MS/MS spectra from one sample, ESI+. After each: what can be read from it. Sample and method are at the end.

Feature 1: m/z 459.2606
(277.1551 100.0) "C15H21N2O3+ loss of C9H14N2O2" | (84.0813 39.9) "C5H10N+" | (155.1196 32.8) | (97.0650 18.9) "C6H9O+" | (123.0795 17.8) | (137.0578 13.0) | (255.1197 13.0) | (123.0417 12.7) | (121.0644 11.7) "C8H9O+" | (278.1621 9.6) | (109.0657 9.5) "C7H9O+" | (135.1171 8.9) "C10H15+" | (101.0610 8.6) "C5H9O2+" | (209.0804 8.5) | (137.0959 7.7) "C9H13O+" | (81.0709 7.7) "C6H9+" | (165.0531 7.3) | (99.0435 6.7) | (156.1169 6.7) | (147.1165 6.5) "C11H15+" | (457.3259 6.5) | (165.0912 6.4) "C10H13O2+" | (191.0685 6.3) | (197.0797 6.2) | (115.0765 6.1) "C6H11O2+" | (70.0644 6.1) "C4H8N+" | (125.0592 6.0) | (329.1615 6.0) "C17H21N4O3+ loss of C7H14O2" | (147.0813 6.0) "C10H11O+" | (181.0797 5.9) | (305.2566 5.9) | (151.1113 5.7) | (169.0851 5.7) | (83.0857 5.7) "C6H11+" | (167.0718 5.4) "C9H11O3+" | (231.1458 5.4) "C9H19N4O3+"
Assignment: Likely formula C24H34N4O5 ([M+H]+, ion C24H35N4O5+). This scan alone may not settle the call. (p = 0.83). Eluted at 328 s.

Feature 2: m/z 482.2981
(300.1941 100.0) | (197.1644 81.0) | (225.1608 34.8) "C12H21N2O2+" | (84.0820 29.0) "C5H10N+" | (155.1189 28.3) "C8H15N2O+" | (123.0427 19.4) | (181.0847 19.2) "C8H11N3O2+•" | (301.1927 18.4) "C18H25N2O2+ loss of C5H15N3O4" | (237.1116 17.7) "C11H15N3O3+•" | (137.0595 17.5) | (198.1698 17.0) | (183.1139 15.8) "C9H15N2O2+" | (139.0762 13.6) "C8H11O2+" | (251.1288 12.9) "C14H19O4+" | (111.0822 12.2) | (123.0798 12.1) | (122.0979 12.0) "C8H12N+" | (225.1140 11.2) "C13H13N4+" | (223.1027 9.9) | (113.0610 9.6) "C6H9O2+" | (135.1155 9.2) | (121.1015 7.7) "C9H13+" | (179.0763 7.7) | (137.0981 7.6) | (165.0513 7.6) "C4H9N2O5+" | (189.1220 7.6) | (351.1742 7.5) | (163.0705 7.1) | (107.0873 7.0) | (195.1004 6.9) | (277.1419 6.8) | (119.0865 6.7) "C9H11+" | (179.1083 6.7) "C11H15O2+" | (121.0636 6.6) | (269.1351 6.6) | (479.2549 6.4)
Assignment: Likely formula C23H39N5O6 ([M+H]+, ion C23H40N5O6+). (p = 0.87). Eluted at 314 s.

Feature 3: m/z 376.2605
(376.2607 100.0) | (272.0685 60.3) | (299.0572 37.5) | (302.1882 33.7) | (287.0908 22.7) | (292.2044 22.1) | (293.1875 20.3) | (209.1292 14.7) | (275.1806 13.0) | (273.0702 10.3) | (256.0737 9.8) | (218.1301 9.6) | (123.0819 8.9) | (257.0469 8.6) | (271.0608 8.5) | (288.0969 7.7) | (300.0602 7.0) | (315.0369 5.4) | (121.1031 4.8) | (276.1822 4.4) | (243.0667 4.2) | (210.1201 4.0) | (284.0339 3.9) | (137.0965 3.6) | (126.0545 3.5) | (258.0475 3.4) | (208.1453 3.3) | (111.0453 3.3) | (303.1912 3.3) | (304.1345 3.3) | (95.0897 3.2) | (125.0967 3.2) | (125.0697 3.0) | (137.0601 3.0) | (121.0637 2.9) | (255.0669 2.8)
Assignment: Composition C21H34N3O3+; not identified further. This scan alone may not settle the call. Eluted at 268 s.

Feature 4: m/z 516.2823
(334.1771 100.0) "C17H24N3O4+ loss of C9H14N2O2" | (231.1501 73.5) "C14H19N2O+" | (155.1191 34.8) "C8H15N2O+" | (84.0817 34.5) "C5H10N+" | (335.1800 25.1) | (259.1457 23.3) "C15H19N2O2+" | (223.1077 19.2) "C11H15N2O3+" | (232.1535 13.7) | (183.1147 12.4) | (120.0809 7.9) "C8H10N+" | (123.0814 5.4) | (123.0411 5.2) | (260.1504 4.2) | (99.0438 3.9) | (137.0591 3.5) | (85.0842 3.3) | (70.0665 3.3) | (151.0778 3.2) | (224.1115 3.2) | (177.0896 3.0) | (95.0859 3.0) | (239.1254 3.0) | (184.1160 2.9) | (109.1009 2.8) | (195.1001 2.8) | (181.0839 2.7) | (109.0658 2.7) | (139.0750 2.7) | (209.0802 2.7) | (122.0971 2.6) | (197.0793 2.5) | (225.1171 2.4) | (211.0936 2.4) | (153.0930 2.3) | (159.1173 2.2) | (93.0724 2.2)
Assignment: Likely formula C26H37N5O6 ([M+H]+, ion C26H38N5O6+). (p = 0.89). Eluted at 321 s.

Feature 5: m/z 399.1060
(325.0695 100.0) "C16H14NaO6+ loss of C3H6O2" | (399.1060 83.4) "C19H20NaO8+ precursor" | (294.0498 27.6) "C15H11NaO5+•" | (326.0726 15.9) | (353.0641 6.7) "C17H14NaO7+ loss of C2H6O" | (371.0759 4.4) "C17H16NaO8+ loss of C2H4" | (295.0533 3.9) | (153.0784 3.3) | (152.0707 2.5) | (322.0448 2.3) | (327.0733 2.1) | (315.0986 2.1) | (321.0349 2.1)
Assignment: [M+Na]+ of C19H20O8; a weak lead is Ethyl Asterrate, CCOC(=O)c1c(O)cc(C)cc1Oc1c(OC)cc(O)cc1C(=O)OC or something close to it. Likely class: Benzene and substituted derivatives. (p = 0.51). Eluted at 256 s.
Candidates for C19H20O8 [M+Na]+, with the chance of each: Pestalotione D, CCOC(=O)c1c(O)cc(C)cc1Oc1c(O)cc(OC)cc1C(=O)OC (0.16) | Ethyl Asterrate, CCOC(=O)c1c(O)cc(C)cc1Oc1c(OC)cc(O)cc1C(=O)OC (0.15) | something else (0.69)

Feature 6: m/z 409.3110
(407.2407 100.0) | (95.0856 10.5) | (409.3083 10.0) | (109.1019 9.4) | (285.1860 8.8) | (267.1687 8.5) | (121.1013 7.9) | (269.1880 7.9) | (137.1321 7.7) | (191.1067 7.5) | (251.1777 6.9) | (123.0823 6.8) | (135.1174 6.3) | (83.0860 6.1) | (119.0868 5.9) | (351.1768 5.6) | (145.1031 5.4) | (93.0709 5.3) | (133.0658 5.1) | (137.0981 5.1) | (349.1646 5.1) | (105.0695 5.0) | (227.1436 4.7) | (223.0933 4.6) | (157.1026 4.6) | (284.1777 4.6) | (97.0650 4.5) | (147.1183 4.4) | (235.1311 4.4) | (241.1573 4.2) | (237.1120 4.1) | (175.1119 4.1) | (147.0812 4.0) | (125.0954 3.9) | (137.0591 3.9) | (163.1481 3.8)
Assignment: Ion formula probably C28H41O2+. This scan alone may not settle the call. Some main peaks are unassigned, so the spectrum may be mixed. Eluted at 356 s.

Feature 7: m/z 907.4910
(485.2141 100.0) | (503.2250 63.1) | (486.2169 26.5) | (277.2165 20.3) "C18H29O2+" | (294.2432 17.9) "C18H32NO2+" | (504.2280 17.3) | (420.1886 13.6) | (405.2778 13.4) | (907.4904 11.4) "C46H67N8O11+ precursor" | (457.2198 10.4) | (258.1248 9.5) "C14H16N3O2+" | (170.1180 5.9) "C9H16NO2+" | (281.1506 5.8) "C14H21N2O4+" | (487.2203 5.4) | (241.0968 4.7) | (467.2018 4.3) | (879.4983 4.2) "C45H67N8O10+ loss of CO" | (458.2163 4.2) | (890.4790 4.2) | (889.4850 4.1) "C46H65N8O10+ loss of H2O" | (295.2473 3.9) | (341.1599 3.9) | (278.2198 3.9) | (505.2316 3.8) | (313.1693 3.5) | (349.1524 3.4) | (421.1927 3.2) | (406.2769 3.1) | (542.3263 3.1) | (613.2740 2.9) | (475.2283 2.8) | (880.4974 2.8) | (428.1905 2.6) | (328.1326 2.5) | (488.3082 2.4) | (159.0932 2.4)
Assignment: [M+H]+ of C46H66N8O11; probably Aselacin C, CCCCCC=CC=CC(=O)CCCCCCCC(=O)NC(CCC(N)=O)C(=O)NC1C(=O)NCCC(=O)NC(Cc2c[nH]c3ccccc23)C(=O)NC(CO)C(=O)NCC(=O)OC1C or a near isomer. Likely class: Peptidomimetics. (p = 0.73). Eluted at 278 s.
Candidates for C46H66N8O11 [M+H]+, with the chance of each: Aselacin C, CCCCCC=CC=CC(=O)CCCCCCCC(=O)NC(CCC(N)=O)C(=O)NC1C(=O)NCCC(=O)NC(Cc2c[nH]c3ccccc23)C(=O)NC(CO)C(=O)NCC(=O)OC1C (0.73) | something else (0.27)

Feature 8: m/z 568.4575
(340.3221 100.0) "C21H42NO2+" | (283.2643 26.5) "C18H35O2+" | (341.3260 22.4) | (568.4597 21.0) "C33H62NO6+ precursor" | (123.1173 12.3) "C9H15+" | (102.0915 8.5) "C5H12NO+" | (368.3532 7.8) "C23H46NO2+" | (284.2676 5.9) | (366.3399 4.8) | (170.1545 4.4) "C10H20NO+" | (129.0548 2.9) | (342.3274 2.7) | (295.1501 2.2) | (81.0699 2.0)
Assignment: Likely formula C33H61NO6 ([M+H]+, ion C33H62NO6+). This scan alone may not settle the call. (p = 0.79). Eluted at 341 s.
Candidates for C33H61NO6 [M+H]+, with the chance of each: CCCCCCCCCCCCCCCCCC(=O)OCCN1C(C)(C)CC(OC(=O)CCC(=O)O)CC1(C)C (in silico) (0.15) | something else (0.85)

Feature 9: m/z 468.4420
(368.3541 100.0) "C23H46NO2+ loss of C6H12O" | (311.2950 75.6) "C20H39O2+ loss of C9H19NO" | (468.4406 63.6) "C29H58NO3+ precursor" | (369.3558 42.2) | (328.3217 25.1) "C20H42NO2+ loss of C9H16O" | (123.0815 15.2) | (102.0920 13.9) "C5H12NO+" | (109.1013 12.0) "C8H13+" | (237.1087 11.8) | (312.2988 11.8) | (133.0881 10.4) | (97.0648 10.1) "C6H9O+" | (123.1169 9.6) "C9H15+" | (209.0804 9.0) | (135.0803 8.7) "C9H11O+" | (179.0711 8.2) | (119.0878 7.8) | (95.0868 7.8) "C7H11+" | (85.0648 7.6) "C5H9O+" | (394.3658 7.5) | (111.0817 7.2) "C7H11O+" | (137.0592 7.2) | (177.1239 6.6) | (163.0749 6.3) | (93.0698 6.2) "C7H9+" | (253.1114 6.0) | (123.0448 6.0) | (169.0878 5.8) | (225.1091 5.6) | (121.1025 5.6) "C9H13+" | (173.0956 5.6) | (105.0743 5.4) | (209.1149 5.4) | (370.3597 5.4) | (111.0455 5.3) "C6H7O2+" | (107.0851 5.3) "C8H11+"
Assignment: Ion formula probably C29H58NO3+. (p = 0.89). Eluted at 334 s.
Candidates for C29H57NO3 [M+H]+, with the chance of each: CCCCCCCCCCCCCCCCCC(=O)OCCN1C(C)(C)CC(O)CC1(C)C (0.15) | something else (0.85)

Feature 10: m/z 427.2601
(131.0872 100.0) | (107.0860 97.6) "C8H11+" | (187.1480 94.8) "C14H19+" | (135.1168 94.6) "C10H15+" | (145.1014 83.6) "C11H13+" | (173.0973 80.7) "C12H13O+" | (131.0500 70.6) "C9H7O+" | (225.0891 67.1) | (229.1595 59.9) "C16H21O+ loss of C9H14N2O3" | (145.0647 54.9) "C10H9O+" | (159.0815 53.6) "C11H11O+" | (183.0752 52.8) | (184.0613 49.5) "C8H10NO4+" | (107.0490 47.4) "C7H7O+" | (207.0772 46.5) "C10H11N2O3+" | (148.0391 43.5) "C8H6NO2+" | (166.0511 40.2) "C8H8NO3+" | (140.0717 31.5) "C7H10NO2+" | (105.0679 28.3) | (93.0701 27.2) "C7H9+" | (201.0878 25.0) "C8H13N2O4+" | (133.1029 21.7) | (159.1175 21.2) "C12H15+" | (121.0619 20.6) "C3H9N2O3+" | (158.0719 20.1) | (230.1600 20.0) | (179.1049 19.5) | (123.0814 18.8) | (165.0672 18.2) "C8H9N2O2+" | (119.0867 18.0) "C9H11+" | (133.0675 18.0) | (243.0966 18.0) | (139.0808 17.9) | (137.0960 17.4) "C9H13O+" | (149.1340 17.2) "C11H17+" | (157.0972 16.8) "C7H13N2O2+"
Assignment: Likely formula C25H34N2O4 ([M+H]+, ion C25H35N2O4+). (p = 0.73). Eluted at 326 s.

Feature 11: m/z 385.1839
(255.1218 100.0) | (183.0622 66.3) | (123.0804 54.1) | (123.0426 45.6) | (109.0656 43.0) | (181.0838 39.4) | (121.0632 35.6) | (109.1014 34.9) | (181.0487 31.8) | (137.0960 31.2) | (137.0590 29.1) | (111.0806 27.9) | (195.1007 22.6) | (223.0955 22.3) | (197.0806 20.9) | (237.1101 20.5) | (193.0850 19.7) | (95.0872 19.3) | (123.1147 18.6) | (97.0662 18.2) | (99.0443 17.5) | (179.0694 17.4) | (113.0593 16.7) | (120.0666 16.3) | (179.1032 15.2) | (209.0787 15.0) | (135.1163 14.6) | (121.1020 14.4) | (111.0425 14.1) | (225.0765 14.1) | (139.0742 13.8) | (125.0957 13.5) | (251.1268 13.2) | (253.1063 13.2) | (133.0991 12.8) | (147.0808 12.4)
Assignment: By mass alone: 121.1020 C9H13+, 120.0666 C4H10NO3+, 111.0806 C7H11O+, 109.1014 C8H13+, 109.0656 C7H9O+, 99.0443 C5H7O2+. Formula: undetermined. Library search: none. Eluted at 362 s.

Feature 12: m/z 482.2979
(300.1932 100.0) "C14H26N3O4+ loss of C9H14N2O2" | (197.1659 98.6) "C11H21N2O+" | (155.1183 47.9) "C8H15N2O+" | (84.0816 33.1) "C5H10N+" | (225.1592 32.6) "C10H19N5O+•" | (301.1949 32.0) | (308.2978 21.3) | (183.1137 16.5) "C9H15N2O2+" | (226.1611 10.7) | (137.0578 10.6) | (480.2827 10.1) | (121.1021 10.0) "C9H13+" | (189.1223 9.8) | (123.0433 9.8) | (198.1704 9.8) | (137.0973 8.9) "C9H13O+" | (121.0627 8.1) | (225.1153 8.1) | (191.1091 7.2) | (309.2964 7.2) | (223.0906 7.0) | (123.0806 6.9) | (239.1278 6.9) "C13H19O4+" | (122.0966 6.8) "C8H12N+" | (109.1026 6.7) | (294.1808 6.6) | (209.0755 6.6) | (237.1142 6.3) "C14H13N4+" | (181.0841 6.2) | (193.0846 6.1) | (139.0753 5.8) "C8H11O2+" | (251.1245 5.8) "C9H19N2O6+" | (351.1804 5.5) | (239.0872 5.0) "C19H11+" | (479.2786 4.8) | (124.0819 4.6)
Assignment: Likely formula C23H39N5O6 ([M+H]+, ion C23H40N5O6+). (p = 0.89). Eluted at 309 s.

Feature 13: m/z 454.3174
(250.1083 100.0) | (149.0966 41.2) "C10H13O+" | (176.1080 40.4) "C11H14NO+" | (178.1235 38.0) "C11H16NO+" | (222.1133 31.2) "C12H16NO3+" | (204.1026 24.8) "C12H14NO2+" | (136.0762 19.5) "C8H10NO+" | (251.1117 15.6) | (151.1120 11.4) "C10H15O+" | (206.0818 7.5) "C11H12NO3+" | (154.0869 6.9) "C8H12NO2+" | (248.0937 6.5) "C13H14NO4+" | (232.0987 6.0) "C13H14NO3+" | (240.1242 5.7) "C12H18NO4+" | (194.1180 5.6) "C11H16NO2+" | (268.1198 5.4) "C13H18NO5+ loss of C12H26O" | (177.1092 5.4) | (223.1144 5.2) | (150.1003 5.2) | (107.0499 5.0) "C7H7O+" | (179.1265 4.7) | (148.1139 4.6) | (167.1068 4.6) "C10H15O2+" | (177.0941 4.4) | (195.1024 3.4) | (205.1066 3.3) | (179.0711 2.4)
Assignment: Ion formula probably C25H44NO6+. This ion alone may not settle the call. (p = 0.80). Eluted at 352 s.

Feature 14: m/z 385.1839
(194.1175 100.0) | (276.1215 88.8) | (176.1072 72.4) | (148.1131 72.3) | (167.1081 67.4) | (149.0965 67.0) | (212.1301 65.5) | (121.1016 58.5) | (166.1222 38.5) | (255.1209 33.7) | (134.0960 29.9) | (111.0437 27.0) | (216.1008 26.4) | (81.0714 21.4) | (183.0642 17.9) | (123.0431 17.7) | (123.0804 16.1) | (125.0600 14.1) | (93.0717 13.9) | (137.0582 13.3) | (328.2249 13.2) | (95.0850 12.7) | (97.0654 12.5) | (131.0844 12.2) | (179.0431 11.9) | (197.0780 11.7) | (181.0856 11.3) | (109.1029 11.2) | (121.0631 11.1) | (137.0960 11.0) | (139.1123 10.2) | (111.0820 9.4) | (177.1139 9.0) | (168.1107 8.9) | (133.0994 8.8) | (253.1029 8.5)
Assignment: By mass alone: 149.0965 C10H13O+, 148.1131 C10H14N+, 139.1123 C9H15O+, 125.0600 C7H9O2+, 121.1016 C9H13+, 97.0654 C6H9O+. Formula: undetermined. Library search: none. Eluted at 346 s.

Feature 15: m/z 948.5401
(445.2451 100.0) "C22H37O9+" | (346.1762 90.2) "C18H24N3O4+" | (300.1913 41.1) | (528.2788 32.7) | (446.2467 30.7) | (263.1418 30.6) "C17H17N3+•" | (624.3738 28.0) | (199.1072 23.0) | (277.1571 23.0) | (812.3918 17.9) | (397.2490 17.2) "C24H33N2O3+" | (756.4308 16.7) "C49H58NO6+ loss of C7H16N2O4" | (539.3197 16.0) | (347.1802 15.4) | (360.1917 14.7) "C19H26N3O4+" | (841.4853 14.1) "C53H65N2O7+ loss of C3H9NO3" | (261.1220 13.6) | (312.1920 11.1) "C15H26N3O4+" | (443.2299 11.1) "C22H35O9+" | (482.2973 10.7) "C22H44NO10+" | (687.3600 10.3) "C44H49NO6+•" | (318.1805 9.4) | (468.2817 8.8) "C21H42NO10+" | (431.2280 8.7) | (827.4800 8.4) | (120.0812 8.2) "C8H10N+" | (813.3941 8.1) | (542.3015 7.9) "C33H40N3O4+" | (912.5294 7.7) | (301.1905 7.5) | (529.2871 7.3) "C36H37N2O2+" | (757.4344 7.1) | (123.0416 6.6) | (638.3839 6.5) | (243.1707 6.4) "C12H23N2O3+" | (459.2609 6.3) "C23H39O9+"
Assignment: Ion formula probably C56H74N3O10+. This ion alone may not settle the call. (p = 0.72). Eluted at 308 s.

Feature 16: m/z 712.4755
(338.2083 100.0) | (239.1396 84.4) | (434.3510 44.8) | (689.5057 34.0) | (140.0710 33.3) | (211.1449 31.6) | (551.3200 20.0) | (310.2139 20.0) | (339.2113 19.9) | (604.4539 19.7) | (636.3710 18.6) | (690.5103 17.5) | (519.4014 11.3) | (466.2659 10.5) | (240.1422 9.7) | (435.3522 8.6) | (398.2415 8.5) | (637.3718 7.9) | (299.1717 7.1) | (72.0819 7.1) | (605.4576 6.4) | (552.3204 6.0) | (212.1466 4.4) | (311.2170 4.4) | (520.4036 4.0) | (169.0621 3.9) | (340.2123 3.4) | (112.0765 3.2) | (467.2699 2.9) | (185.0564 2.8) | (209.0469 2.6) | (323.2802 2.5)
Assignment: By mass alone: 140.0710 C7H10NO2+. Tentative formulas, best first: C37H66N3O10+ 0.18. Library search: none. Eluted at 267 s.

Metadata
Sample origin: Cladorrhinum flexuosum
Mass spectrometer: impact HD
Preparation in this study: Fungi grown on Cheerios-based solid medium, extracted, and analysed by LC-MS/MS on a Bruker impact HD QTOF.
Medium: Cheerios-based medium
Material: fungal culture extract
Dataset: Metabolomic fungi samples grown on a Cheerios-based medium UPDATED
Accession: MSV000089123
